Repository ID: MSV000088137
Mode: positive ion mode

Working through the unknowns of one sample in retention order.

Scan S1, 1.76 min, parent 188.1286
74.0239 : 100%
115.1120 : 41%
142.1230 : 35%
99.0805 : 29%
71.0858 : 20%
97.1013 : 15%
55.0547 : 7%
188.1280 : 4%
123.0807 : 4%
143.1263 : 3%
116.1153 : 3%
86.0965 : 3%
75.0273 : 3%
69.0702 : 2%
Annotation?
[M+H]+ of C9H17NO3, probably 2-amino-4-oxononanoic acid, CCCCCC(=O)CC(N)C(=O)O. Class: Carboxylic acids and derivatives. Confidence 0.70.
Fragment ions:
  55.0547 = C4H7+ (C5H11NO3 lost)
  71.0858 = C5H11+ from *CCCCC
  74.0239 = C2H4NO2+ (C7H14O lost)
  97.1013 = C7H13+ (C2H5NO3 lost)
  99.0805 = C6H11O+ from *C(=O)CCCCC
  115.1120 = C7H15O+ from *CC(=O)CCCCC
  142.1230 = C8H16NO+ (CH2O2 lost)
  188.1280 = C9H18NO3+ precursor
Chance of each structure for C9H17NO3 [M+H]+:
  2-amino-4-oxononanoic acid, CCCCCC(=O)CC(N)C(=O)O: 70%
  other: 30%

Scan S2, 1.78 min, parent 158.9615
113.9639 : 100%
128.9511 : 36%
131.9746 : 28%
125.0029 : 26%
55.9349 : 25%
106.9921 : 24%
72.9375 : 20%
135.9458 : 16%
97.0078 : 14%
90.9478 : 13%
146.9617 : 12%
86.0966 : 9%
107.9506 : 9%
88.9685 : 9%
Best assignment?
Likely inorganic or metal-containing ion. Confidence 0.80.

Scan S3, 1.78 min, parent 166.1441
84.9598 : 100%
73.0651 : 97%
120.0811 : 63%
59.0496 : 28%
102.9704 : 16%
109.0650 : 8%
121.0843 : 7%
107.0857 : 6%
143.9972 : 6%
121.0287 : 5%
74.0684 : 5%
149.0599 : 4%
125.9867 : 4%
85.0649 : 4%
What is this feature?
C7H20NO3+; most likely C7H16O3 as [M+NH4]+. No structure assigned. Much of the strong signal is not assigned to this ion.

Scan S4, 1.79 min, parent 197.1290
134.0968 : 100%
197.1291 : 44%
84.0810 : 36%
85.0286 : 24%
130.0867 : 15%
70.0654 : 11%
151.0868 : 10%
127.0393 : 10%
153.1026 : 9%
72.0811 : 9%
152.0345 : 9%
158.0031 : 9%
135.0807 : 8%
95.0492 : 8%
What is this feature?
C10H17N2O2+; most likely C10H16N2O2 as [M+H]+. No structure assigned. Confidence 0.88.
Fragment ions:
  70.0654 = C4H8N+ (C6H9NO2 lost)
  72.0811 = C4H10N+ (C6H7NO2 lost)
  84.0810 = C5H10N+ (C5H7NO2 lost)
  85.0286 = C4H5O2+ (C6H12N2 lost)
  95.0492 = C6H7O+ (C4H10N2O lost)
  130.0867 = C6H12NO2+ (C4H5N lost)
  134.0968 = C9H12N+ (CH5NO2 lost)
  135.0807 = C9H11O+ (CH6N2O lost)
  151.0868 = C8H11N2O+ (C2H6O lost)
  153.1026 = C8H13N2O+ (C2H4O lost)
  197.1291 = C10H17N2O2+ precursor
Chance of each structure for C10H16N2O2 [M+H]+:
  alpha-Amino-1H-pyrrole-1-hexanoic acid, NC(CCCCn1cccc1)C(=O)O: 24%
  Amyclenomycin, NC1C=CC(CCC(N)C(=O)O)C=C1: 4%
  other: 72%

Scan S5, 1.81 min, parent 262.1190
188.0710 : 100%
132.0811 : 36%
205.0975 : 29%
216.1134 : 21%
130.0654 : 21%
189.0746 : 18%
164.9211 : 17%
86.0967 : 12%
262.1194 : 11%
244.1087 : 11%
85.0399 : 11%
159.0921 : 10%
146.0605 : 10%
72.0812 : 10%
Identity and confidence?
Tentatively Glycyl-tryptophan, NCC(=O)NC(Cc1c[nH]c2ccccc12)C(=O)O or a related isomer (C13H15N3O3, [M+H]+). Class: Carboxylic acids and derivatives. Confidence 0.58.
Fragment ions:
  72.0812 = C4H10N+ (C9H6N2O3 lost)
  85.0399 = C3H5N2O+ (C10H11NO2 lost)
  86.0967 = C5H12N+ (C8H4N2O3 lost)
  130.0654 = C9H8N+ (C4H8N2O3 lost)
  132.0811 = C9H10N+ (C4H6N2O3 lost)
  146.0605 = C9H8NO+ (C4H8N2O2 lost)
  159.0921 = C10H11N2+ (C3H5NO3 lost)
  188.0710 = C11H10NO2+ (C2H6N2O lost)
  205.0975 = C11H13N2O2+ (C2H3NO lost)
  216.1134 = C12H14N3O+ (CH2O2 lost)
  244.1087 = C13H14N3O2+ (H2O lost)
  262.1194 = C13H16N3O3+ precursor
Chance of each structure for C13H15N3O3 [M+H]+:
  Glycyl-tryptophan, NCC(=O)NC(Cc1c[nH]c2ccccc12)C(=O)O: 58%
  other: 42%

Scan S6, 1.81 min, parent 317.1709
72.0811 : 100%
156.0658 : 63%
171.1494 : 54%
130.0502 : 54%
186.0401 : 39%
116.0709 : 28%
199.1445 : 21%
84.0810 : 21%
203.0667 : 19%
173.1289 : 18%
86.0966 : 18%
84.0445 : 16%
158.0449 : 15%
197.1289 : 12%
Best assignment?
C14H25N2O6+; most likely C14H24N2O6 as [M+H]+. No structure assigned. Confidence 0.84.
Fragment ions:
  72.0811 = C4H10N+
  84.0445 = C4H6NO+
  84.0810 = C5H10N+
  86.0966 = C5H12N+
  116.0709 = C5H10NO2+
  130.0502 = C5H8NO3+ (C9H17NO3 lost)
  156.0658 = C7H10NO3+ (C7H15NO3 lost)
  158.0449 = C6H8NO4+ (C8H17NO2 lost)
  171.1494 = C9H19N2O+ (C5H6O5 lost)
  173.1289 = C8H17N2O2+ (C6H8O4 lost)
  186.0401 = C7H8NO5+ (C7H17NO lost)
  197.1289 = C10H17N2O2+ (C4H8O4 lost)
  199.1445 = C10H19N2O2+ (C4H6O4 lost)
  203.0667 = C7H11N2O5+ (C7H14O lost)

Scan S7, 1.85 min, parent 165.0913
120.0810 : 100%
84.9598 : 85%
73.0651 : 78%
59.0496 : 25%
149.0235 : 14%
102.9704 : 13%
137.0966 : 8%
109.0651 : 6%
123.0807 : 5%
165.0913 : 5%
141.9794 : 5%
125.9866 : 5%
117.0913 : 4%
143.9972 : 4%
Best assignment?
By mass alone: 137.0966 C9H13O+, 123.0807 C8H11O+, 120.0810 C8H10N+, 109.0651 C7H9O+, 73.0651 C4H9O+, 59.0496 C3H7O+. Commonly read as 120.0810 (phenylalanine immonium), though other structures fit.

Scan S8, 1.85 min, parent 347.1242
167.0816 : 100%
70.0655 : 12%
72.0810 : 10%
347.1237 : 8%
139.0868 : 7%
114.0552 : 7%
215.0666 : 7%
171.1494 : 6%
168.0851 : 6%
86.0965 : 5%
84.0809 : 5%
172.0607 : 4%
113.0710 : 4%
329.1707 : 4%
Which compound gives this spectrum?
Ion formula probably C17H19N2O6+. The call may need more than this one scan. Confidence 0.56.
Fragment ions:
  70.0655 = C4H8N+
  72.0810 = C4H10N+
  84.0809 = C5H10N+
  86.0965 = C5H12N+
  114.0552 = C5H8NO2+
  139.0868 = C7H11N2O+
  167.0816 = C8H11N2O2+ (C9H8O4 lost)
  172.0607 = C7H10NO4+ (C10H9NO2 lost)
  215.0666 = C8H11N2O5+ (C9H8O lost)
  347.1237 = C17H19N2O6+ precursor
Chance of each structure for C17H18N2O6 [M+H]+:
  O=C(O)c1cc2c([nH]c3ccccc32)c(C(O)CC(O)C(O)CO)n1 (in silico): 10%
  other: 90%

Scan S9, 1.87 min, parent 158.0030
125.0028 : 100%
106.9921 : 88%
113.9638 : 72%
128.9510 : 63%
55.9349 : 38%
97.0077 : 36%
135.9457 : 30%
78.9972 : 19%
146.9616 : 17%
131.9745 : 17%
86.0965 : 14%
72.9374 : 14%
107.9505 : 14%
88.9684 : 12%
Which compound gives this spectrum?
Probably not a sample metabolite as such: iron adduct ion, FeC5H10O2+. Confidence 0.97.

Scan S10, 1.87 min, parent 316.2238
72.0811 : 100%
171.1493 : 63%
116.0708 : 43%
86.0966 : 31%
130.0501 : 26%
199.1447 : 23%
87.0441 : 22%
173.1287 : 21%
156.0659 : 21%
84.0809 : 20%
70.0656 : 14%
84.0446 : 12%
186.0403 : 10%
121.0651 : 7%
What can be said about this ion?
Tentatively CC(C)C(N)C(=O)NC(C(=O)NC(C(=O)O)C(C)C)C(C)C or a related isomer (C15H29N3O4, [M+H]+). Class: Polypeptides. Confidence 0.66.
Fragment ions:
  70.0656 = C4H8N+
  72.0811 = C4H10N+
  84.0446 = C4H6NO+
  84.0809 = C5H10N+
  86.0966 = C5H12N+
  87.0441 = C4H7O2+
  116.0708 = C5H10NO2+
  121.0651 = C8H9O+ (C7H21N3O3 lost)
  130.0501 = C5H8NO3+ (C10H22N2O lost)
  156.0659 = C7H10NO3+ (C8H20N2O lost)
  171.1493 = C9H19N2O+ (C6H11NO3 lost)
  173.1287 = C8H17N2O2+ (C7H13NO2 lost)
  199.1447 = C10H19N2O2+ (C5H11NO2 lost)
Chance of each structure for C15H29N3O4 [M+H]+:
  CC(C)C(N)C(=O)NC(C(=O)NC(C(=O)O)C(C)C)C(C)C: 66%
  other: 34%

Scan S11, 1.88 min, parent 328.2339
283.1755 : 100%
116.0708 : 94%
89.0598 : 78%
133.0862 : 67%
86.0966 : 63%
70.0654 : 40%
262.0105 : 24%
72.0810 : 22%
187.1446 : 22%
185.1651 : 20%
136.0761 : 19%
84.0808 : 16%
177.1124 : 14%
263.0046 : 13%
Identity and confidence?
Ion formula probably C14H34NO7+. Confidence 0.70.
Fragment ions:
  89.0598 = C4H9O2+
  133.0862 = C6H13O3+ (C8H21NO4 lost)
  177.1124 = C8H17O4+ (C6H17NO3 lost)
  283.1755 = C12H27O7+ (C2H7N lost)

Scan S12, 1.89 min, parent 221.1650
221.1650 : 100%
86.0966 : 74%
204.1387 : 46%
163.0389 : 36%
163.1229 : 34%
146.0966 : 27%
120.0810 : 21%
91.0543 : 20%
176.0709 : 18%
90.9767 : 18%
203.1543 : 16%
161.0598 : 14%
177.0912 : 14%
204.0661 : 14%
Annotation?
C13H21N2O+; most likely C13H20N2O as [M+H]+. No structure assigned. Confidence 0.80.
Fragment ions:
  86.0966 = C5H12N+ (C8H9NO lost)
  91.0543 = C7H7+ (C6H14N2O lost)
  120.0810 = C8H10N+ (C5H11NO lost)
  146.0966 = C10H12N+ (C3H9NO lost)
  163.1229 = C10H15N2+ (C3H6O lost)
  203.1543 = C13H19N2+ (H2O lost)
  204.1387 = C13H18NO+ (NH3 lost)
  221.1650 = C13H21N2O+ precursor
Chance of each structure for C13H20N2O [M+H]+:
  N-(5-aminopentyl)-2-phenylacetamide, NCCCCCNC(=O)Cc1ccccc1 (in silico): 11%
  prilocaine, CCCNC(C)C(=O)Nc1ccccc1C: 7%
  other: 82%

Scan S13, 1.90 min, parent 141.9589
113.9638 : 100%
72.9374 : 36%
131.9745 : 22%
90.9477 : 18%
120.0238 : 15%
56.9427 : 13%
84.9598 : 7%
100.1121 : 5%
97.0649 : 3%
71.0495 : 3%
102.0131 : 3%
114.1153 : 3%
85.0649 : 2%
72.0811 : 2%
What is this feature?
Likely inorganic or metal-containing ion. Confidence 0.80.

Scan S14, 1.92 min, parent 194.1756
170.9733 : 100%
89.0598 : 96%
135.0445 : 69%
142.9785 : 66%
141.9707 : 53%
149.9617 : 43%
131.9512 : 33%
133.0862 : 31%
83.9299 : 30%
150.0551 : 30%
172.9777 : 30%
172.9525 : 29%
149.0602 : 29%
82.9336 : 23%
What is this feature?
Unassigned.

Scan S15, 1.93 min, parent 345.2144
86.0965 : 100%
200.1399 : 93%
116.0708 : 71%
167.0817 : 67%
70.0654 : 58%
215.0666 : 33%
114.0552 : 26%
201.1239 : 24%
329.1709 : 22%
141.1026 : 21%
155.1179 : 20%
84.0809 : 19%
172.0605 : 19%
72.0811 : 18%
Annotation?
Tentatively Asn-Ile-Val, CCC(C)C(NC(=O)C(N)CC(N)=O)C(=O)NC(C(=O)O)C(C)C or a related isomer (C15H28N4O5, [M+H]+). Confidence 0.52.
Fragment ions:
  70.0654 = C4H8N+
  72.0811 = C4H10N+
  84.0809 = C5H10N+
  86.0965 = C5H12N+
  114.0552 = C5H8NO2+
  116.0708 = C5H10NO2+
  141.1026 = C7H13N2O+
  155.1179 = C8H15N2O+ (C7H14N2O4 lost)
  167.0817 = C8H11N2O2+ (C7H18N2O3 lost)
  172.0605 = C7H10NO4+ (C8H19N3O lost)
  200.1399 = C9H18N3O2+ (C6H11NO3 lost)
  201.1239 = C9H17N2O3+ (C6H12N2O2 lost)
  215.0666 = C8H11N2O5+ (C7H18N2 lost)
Chance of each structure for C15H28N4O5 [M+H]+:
  Asn-Ile-Val, CCC(C)C(NC(=O)C(N)CC(N)=O)C(=O)NC(C(=O)O)C(C)C: 29%
  Asn-Leu-Val, CC(C)CC(NC(=O)C(N)CC(N)=O)C(=O)NC(C(=O)O)C(C)C: 7%
  other: 64%

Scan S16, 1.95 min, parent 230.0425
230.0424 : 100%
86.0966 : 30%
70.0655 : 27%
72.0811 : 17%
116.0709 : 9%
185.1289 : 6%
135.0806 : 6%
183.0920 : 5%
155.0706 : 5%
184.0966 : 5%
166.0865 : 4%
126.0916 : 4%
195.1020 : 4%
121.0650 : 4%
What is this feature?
Composition C10H9NNaO4+; not identified further. This ion alone may not settle the call.

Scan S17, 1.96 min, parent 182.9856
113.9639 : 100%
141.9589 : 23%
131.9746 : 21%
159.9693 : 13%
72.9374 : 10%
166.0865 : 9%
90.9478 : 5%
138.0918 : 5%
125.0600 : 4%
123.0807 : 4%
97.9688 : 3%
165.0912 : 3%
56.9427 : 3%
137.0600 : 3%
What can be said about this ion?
Likely inorganic or metal-containing ion. Confidence 0.80.

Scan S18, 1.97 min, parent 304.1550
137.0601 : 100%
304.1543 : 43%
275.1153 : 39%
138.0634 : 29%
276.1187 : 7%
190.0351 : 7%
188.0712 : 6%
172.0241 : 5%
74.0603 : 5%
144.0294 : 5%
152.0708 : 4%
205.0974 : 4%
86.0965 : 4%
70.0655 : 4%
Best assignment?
Formula candidates: C17H22NO4+ 0.30. By mass alone: 144.0294 C5H6NO4+, 137.0601 C8H9O2+, 74.0603 C3H8NO+.

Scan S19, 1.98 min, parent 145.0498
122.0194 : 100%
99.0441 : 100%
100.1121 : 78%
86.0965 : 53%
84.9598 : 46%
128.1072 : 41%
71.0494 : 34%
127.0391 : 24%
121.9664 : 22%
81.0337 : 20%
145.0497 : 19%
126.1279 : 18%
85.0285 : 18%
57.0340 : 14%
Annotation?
Precursor loses H2O to 127.0391, CH2O2 to 99.0441, CH2O2 + H2O to 81.0337, C2H2O3 to 71.0494. By mass alone: 127.0391 C6H7O3+, 99.0441 C5H7O2+, 85.0285 C4H5O2+, 81.0337 C5H5O+, 71.0494 C4H7O+, 57.0340 C3H5O+.

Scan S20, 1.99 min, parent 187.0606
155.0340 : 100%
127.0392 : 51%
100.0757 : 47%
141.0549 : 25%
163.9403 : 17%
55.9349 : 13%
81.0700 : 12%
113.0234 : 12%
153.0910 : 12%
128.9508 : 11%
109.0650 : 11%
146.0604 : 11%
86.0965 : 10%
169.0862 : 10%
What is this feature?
Precursor loses CH4O to 155.0340, CH2O2 to 141.0549, C2H4O2 to 127.0392. By mass alone: 155.0340 C7H7O4+, 141.0549 C7H9O3+, 127.0392 C6H7O3+, 113.0234 C5H5O3+, 109.0650 C7H9O+, 81.0700 C6H9+.

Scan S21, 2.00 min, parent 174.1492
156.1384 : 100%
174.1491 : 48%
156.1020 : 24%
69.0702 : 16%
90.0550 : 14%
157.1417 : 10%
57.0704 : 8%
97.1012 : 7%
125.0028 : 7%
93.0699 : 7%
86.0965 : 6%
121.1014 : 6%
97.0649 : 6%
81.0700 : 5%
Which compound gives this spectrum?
Tentatively 9-aminononanoic acid, NCCCCCCCCC(=O)O (C9H19NO2, [M+H]+). Confidence 0.64.
Fragment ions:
  57.0704 = C4H9+ (C5H11NO2 lost)
  69.0702 = C5H9+ (C4H11NO2 lost)
  81.0700 = C6H9+ (C3H11NO2 lost)
  86.0965 = C5H12N+ (C4H8O2 lost)
  90.0550 = C3H8NO2+ (C6H12 lost)
  93.0699 = C7H9+ (C2H11NO2 lost)
  97.0649 = C6H9O+ (C3H11NO lost)
  97.1012 = C7H13+ (C2H7NO2 lost)
  121.1014 = C9H13+ (2 H2O + NH3 lost)
  156.1384 = C9H18NO+ (H2O lost)
  174.1491 = C9H20NO2+ precursor
Chance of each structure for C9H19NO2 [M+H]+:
  9-aminononanoic acid, NCCCCCCCCC(=O)O: 64%
  other: 36%

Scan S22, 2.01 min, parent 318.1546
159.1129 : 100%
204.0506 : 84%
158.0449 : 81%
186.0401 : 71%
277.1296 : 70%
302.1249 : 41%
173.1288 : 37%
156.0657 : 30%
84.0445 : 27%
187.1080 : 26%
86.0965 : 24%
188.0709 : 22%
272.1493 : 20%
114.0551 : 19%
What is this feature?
Ion formula probably C14H24NO7+. Confidence 0.78.
Fragment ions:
  84.0445 = C4H6NO+
  86.0965 = C5H12N+
  114.0551 = C5H8NO2+
  156.0657 = C7H10NO3+ (C7H14O4 lost)
  158.0449 = C6H8NO4+ (C8H16O3 lost)
  186.0401 = C7H8NO5+ (C7H16O2 lost)
  188.0709 = C11H10NO2+ (C3H14O5 lost)
  204.0506 = C7H10NO6+ (C7H14O lost)
  272.1493 = C13H22NO5+ (CH2O2 lost)
  302.1249 = C13H20NO7+ (CH4 lost)

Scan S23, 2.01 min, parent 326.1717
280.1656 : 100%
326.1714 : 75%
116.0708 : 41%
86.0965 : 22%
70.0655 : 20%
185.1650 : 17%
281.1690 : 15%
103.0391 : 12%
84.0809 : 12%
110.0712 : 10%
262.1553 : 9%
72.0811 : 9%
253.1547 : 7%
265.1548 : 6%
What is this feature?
C15H24N3O5+; most likely C15H23N3O5 as [M+H]+. No structure assigned. Confidence 0.80.
Fragment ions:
  70.0655 = C4H8N+
  72.0811 = C4H10N+
  84.0809 = C5H10N+
  86.0965 = C5H12N+
  103.0391 = C4H7O3+
  110.0712 = C5H8N3+
  116.0708 = C5H10NO2+
  185.1650 = C10H21N2O+ (C5H3NO4 lost)
  253.1547 = C13H21N2O3+ (C2H3NO2 lost)
  262.1553 = C14H20N3O2+ (CH2O2 + H2O lost)
  265.1548 = C14H21N2O3+ (CH3NO2 lost)
  280.1656 = C14H22N3O3+ (CH2O2 lost)
  326.1714 = C15H24N3O5+ precursor

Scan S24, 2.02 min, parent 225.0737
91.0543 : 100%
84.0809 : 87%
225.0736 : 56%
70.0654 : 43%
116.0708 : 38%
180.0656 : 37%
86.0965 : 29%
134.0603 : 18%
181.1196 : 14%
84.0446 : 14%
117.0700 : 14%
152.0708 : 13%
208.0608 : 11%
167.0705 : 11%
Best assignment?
By mass alone: 152.0708 C8H10NO2+, 116.0708 C5H10NO2+, 84.0446 C4H6NO+, 70.0654 C4H8N+. Commonly read as 70.0654 (proline immonium), though other structures fit.

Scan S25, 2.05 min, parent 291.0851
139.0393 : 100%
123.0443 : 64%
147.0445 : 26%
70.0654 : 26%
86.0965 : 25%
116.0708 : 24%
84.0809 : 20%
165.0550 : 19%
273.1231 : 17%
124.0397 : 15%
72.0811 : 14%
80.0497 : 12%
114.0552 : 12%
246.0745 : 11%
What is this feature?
By mass alone: 139.0393 C7H7O3+, 124.0397 C6H6NO2+, 123.0443 C7H7O2+, 116.0708 C5H10NO2+, 114.0552 C5H8NO2+, 86.0965 C5H12N+, 84.0809 C5H10N+, 80.0497 C5H6N+, 72.0811 C4H10N+, 70.0654 C4H8N+. Commonly read as 86.0965 (leucine or isoleucine immonium), 84.0809 (lysine or pipecolate immonium), 70.0654 (proline immonium), though other structures fit.

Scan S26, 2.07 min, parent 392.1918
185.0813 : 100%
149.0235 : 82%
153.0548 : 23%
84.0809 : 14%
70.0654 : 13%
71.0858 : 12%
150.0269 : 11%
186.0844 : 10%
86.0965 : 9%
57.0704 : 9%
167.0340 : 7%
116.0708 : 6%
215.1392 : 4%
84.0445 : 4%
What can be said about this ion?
C17H30NO9+; most likely C17H26O9 as [M+NH4]+. No structure assigned. Confidence 0.81.
Fragment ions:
  57.0704 = C4H9+
  71.0858 = C5H11+
  149.0235 = C8H5O3+
  153.0548 = C8H9O3+
  167.0340 = C8H7O4+
  185.0813 = C9H13O4+

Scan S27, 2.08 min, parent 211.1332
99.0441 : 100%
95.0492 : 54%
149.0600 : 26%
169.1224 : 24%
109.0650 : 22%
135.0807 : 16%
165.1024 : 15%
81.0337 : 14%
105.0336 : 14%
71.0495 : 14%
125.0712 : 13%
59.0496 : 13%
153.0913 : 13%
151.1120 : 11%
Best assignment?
C12H19O3+; most likely C12H18O3 as [M+H]+. No structure assigned. Confidence 0.87.
Fragment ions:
  59.0496 = C3H7O+ (C9H12O2 lost)
  71.0495 = C4H7O+ (C8H12O2 lost)
  81.0337 = C5H5O+ (C7H14O2 lost)
  95.0492 = C6H7O+ (C6H12O2 lost)
  99.0441 = C5H7O2+ (C7H12O lost)
  105.0336 = C7H5O+ (C5H14O2 lost)
  109.0650 = C7H9O+ (C5H10O2 lost)
  135.0807 = C9H11O+ (C3H8O2 lost)
  149.0600 = C9H9O2+ (C3H10O lost)
  151.1120 = C10H15O+ (C2H4O2 lost)
  153.0913 = C9H13O2+ (C3H6O lost)
  169.1224 = C10H17O2+ (C2H2O lost)

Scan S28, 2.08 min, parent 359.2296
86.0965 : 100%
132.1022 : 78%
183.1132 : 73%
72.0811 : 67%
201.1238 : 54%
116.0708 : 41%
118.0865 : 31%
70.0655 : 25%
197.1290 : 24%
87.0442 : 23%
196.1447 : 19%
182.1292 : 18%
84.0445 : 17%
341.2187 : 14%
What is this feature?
Tentatively Gln-Val-Leu, CC(C)CC(NC(=O)C(NC(=O)C(N)CCC(N)=O)C(C)C)C(=O)O or a related isomer (C16H30N4O5, [M+H]+). Confidence 0.51.
Fragment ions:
  70.0655 = C4H8N+
  72.0811 = C4H10N+
  84.0445 = C4H6NO+
  86.0965 = C5H12N+
  87.0442 = C4H7O2+
  116.0708 = C5H10NO2+
  118.0865 = C5H12NO2+
  132.1022 = C6H14NO2+
  182.1292 = C9H16N3O+ (C7H15NO4 lost)
  183.1132 = C9H15N2O2+ (C7H16N2O3 lost)
  196.1447 = C10H18N3O+ (C6H13NO4 lost)
  197.1290 = C10H17N2O2+ (C6H14N2O3 lost)
  201.1238 = C9H17N2O3+ (C7H14N2O2 lost)
  341.2187 = C16H29N4O4+ (H2O lost)
Chance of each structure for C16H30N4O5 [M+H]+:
  Gln-Val-Leu, CC(C)CC(NC(=O)C(NC(=O)C(N)CCC(N)=O)C(C)C)C(=O)O: 33%
  Gln-Val-Ile, CCC(C)C(NC(=O)C(NC(=O)C(N)CCC(N)=O)C(C)C)C(=O)O: 12%
  other: 55%

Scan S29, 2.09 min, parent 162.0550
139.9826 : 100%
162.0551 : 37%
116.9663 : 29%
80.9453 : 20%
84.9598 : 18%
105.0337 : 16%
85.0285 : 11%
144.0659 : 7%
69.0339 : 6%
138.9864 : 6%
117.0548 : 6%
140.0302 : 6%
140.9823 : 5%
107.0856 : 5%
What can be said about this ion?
Ion formula probably C9H8NO2+. Much of the strong signal is not assigned to this ion.
